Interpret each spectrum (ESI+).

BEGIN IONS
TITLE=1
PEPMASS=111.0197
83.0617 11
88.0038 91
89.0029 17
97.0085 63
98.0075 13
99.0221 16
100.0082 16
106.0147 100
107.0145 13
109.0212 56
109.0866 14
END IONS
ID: Best ion formula, uncertain: C2H8O3P+. This scan alone may not settle the call. Observed at 836 s.

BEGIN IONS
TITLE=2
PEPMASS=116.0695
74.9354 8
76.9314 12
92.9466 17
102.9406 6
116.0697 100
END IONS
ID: Ion formula C5H10NO2+; adduct and structure open. This scan alone may not settle the call. Observed at 800 s.

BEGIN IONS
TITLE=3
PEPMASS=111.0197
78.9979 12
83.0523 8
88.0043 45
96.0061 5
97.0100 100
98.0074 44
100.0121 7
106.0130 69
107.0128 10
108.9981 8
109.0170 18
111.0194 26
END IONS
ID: Best ion formula, uncertain: C2H8O3P+. This scan alone may not settle the call. Observed at 826 s.

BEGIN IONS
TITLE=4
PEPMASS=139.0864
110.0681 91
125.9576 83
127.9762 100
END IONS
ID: Ion C7H11N2O+, likely [M+H]+ of C7H10N2O; structure open. Observed at 800 s.

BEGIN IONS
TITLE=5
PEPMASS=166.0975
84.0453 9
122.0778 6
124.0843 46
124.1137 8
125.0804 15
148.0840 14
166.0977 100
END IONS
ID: Best ion formula, uncertain: C8H12N3O+. This scan alone may not settle the call. Observed at 801 s.

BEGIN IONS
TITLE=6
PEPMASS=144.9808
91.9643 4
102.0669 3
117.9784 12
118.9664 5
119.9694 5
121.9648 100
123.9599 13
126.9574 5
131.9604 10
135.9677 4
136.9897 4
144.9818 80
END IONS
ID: Likely inorganic or metal-containing ion. Observed at 804 s.

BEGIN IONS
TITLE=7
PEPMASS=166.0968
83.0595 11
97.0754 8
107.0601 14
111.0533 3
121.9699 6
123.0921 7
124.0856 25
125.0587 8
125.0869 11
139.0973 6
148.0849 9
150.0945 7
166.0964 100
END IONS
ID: Best ion formula, uncertain: C8H12N3O+. Observed at 799 s.
Peak assignments: m/z 166.0964 C8H12N3O+ precursor | m/z 124.0856 C6H10N3+ (C2H2O lost) | m/z 123.0921 C7H11N2+ (HNCO lost) | m/z 107.0601 C6H7N2+ (C2H5NO lost) | m/z 97.0754 C5H9N2+ (C3H3NO lost) | m/z 83.0595 C4H7N2+ (C4H5NO lost)

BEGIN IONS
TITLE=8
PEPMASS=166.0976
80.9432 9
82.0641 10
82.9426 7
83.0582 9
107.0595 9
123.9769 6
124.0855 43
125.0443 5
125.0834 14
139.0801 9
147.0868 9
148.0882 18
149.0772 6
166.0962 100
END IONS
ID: Ion C8H12N3O+, likely [M+H]+ of C8H11N3O; structure open. Observed at 810 s.

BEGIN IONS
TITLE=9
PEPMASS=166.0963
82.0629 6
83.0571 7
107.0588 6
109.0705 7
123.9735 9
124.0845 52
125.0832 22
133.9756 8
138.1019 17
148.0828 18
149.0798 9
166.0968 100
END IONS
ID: Ion formula C8H12N3O+; adduct and structure open. This scan alone may not settle the call. Observed at 803 s.

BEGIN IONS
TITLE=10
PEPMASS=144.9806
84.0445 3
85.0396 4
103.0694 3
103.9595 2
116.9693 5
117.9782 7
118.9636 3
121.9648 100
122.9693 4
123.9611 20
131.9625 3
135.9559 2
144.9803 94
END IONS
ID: Likely inorganic or metal-containing ion. Observed at 802 s.

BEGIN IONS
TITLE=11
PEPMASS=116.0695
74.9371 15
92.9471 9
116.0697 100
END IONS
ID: Best ion formula, uncertain: C5H10NO2+. Observed at 799 s.

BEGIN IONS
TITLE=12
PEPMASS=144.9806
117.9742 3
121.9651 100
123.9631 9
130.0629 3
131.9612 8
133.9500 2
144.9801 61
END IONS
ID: Likely inorganic or metal-containing ion. Observed at 805 s.

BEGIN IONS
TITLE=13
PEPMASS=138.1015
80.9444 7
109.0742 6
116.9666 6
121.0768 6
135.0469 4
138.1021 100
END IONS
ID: Best ion formula, uncertain: C7H12N3+. This scan alone may not settle the call. Observed at 831 s.

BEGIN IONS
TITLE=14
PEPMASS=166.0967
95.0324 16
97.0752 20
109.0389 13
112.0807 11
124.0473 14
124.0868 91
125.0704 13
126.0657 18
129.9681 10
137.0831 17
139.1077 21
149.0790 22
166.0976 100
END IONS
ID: Ion C8H12N3O+, likely [M+H]+ of C8H11N3O; structure open. This scan alone may not settle the call. Observed at 807 s.
Chance of each structure for C8H11N3O [M+H]+: 0.06 N-(2,5-dimethylpyrimidin-4-yl)acetamide, CC(=O)Nc1nc(C)ncc1C (in silico) | 0.05 N-(2,6-dimethylpyrimidin-4-yl)acetamide, CC(=O)Nc1cc(C)nc(C)n1 (in silico) | 0.05 N-(4,6-dimethylpyrimidin-2-yl)acetamide, CC(=O)Nc1nc(C)cc(C)n1 | 0.84 not listed
Peak assignments: m/z 166.0976 C8H12N3O+ precursor | m/z 126.0657 C5H8N3O+ (C3H4 lost) | m/z 125.0704 C6H9N2O+ (C2H3N lost) | m/z 124.0868 C6H10N3+ (C2H2O lost) | m/z 109.0389 C5H5N2O+ (C3H7N lost) | m/z 97.0752 C5H9N2+ (C3H3NO lost)

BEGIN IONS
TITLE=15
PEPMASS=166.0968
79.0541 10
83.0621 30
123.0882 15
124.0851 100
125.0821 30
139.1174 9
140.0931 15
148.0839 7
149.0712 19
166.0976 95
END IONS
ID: Best ion formula, uncertain: C8H12N3O+. This scan alone may not settle the call. Observed at 813 s.

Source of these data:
Organism or sample type: Citrus sinensis
Instrument: maXis 4G
Preparation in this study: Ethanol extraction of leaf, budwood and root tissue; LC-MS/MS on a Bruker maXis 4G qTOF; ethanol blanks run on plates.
Material: Budwood
Setting: orchard grove
Genotype: rootstock Cleopatra Mandarin
Disease rating: 3
Extract: ethanol
Strain: Temple scion
Dataset: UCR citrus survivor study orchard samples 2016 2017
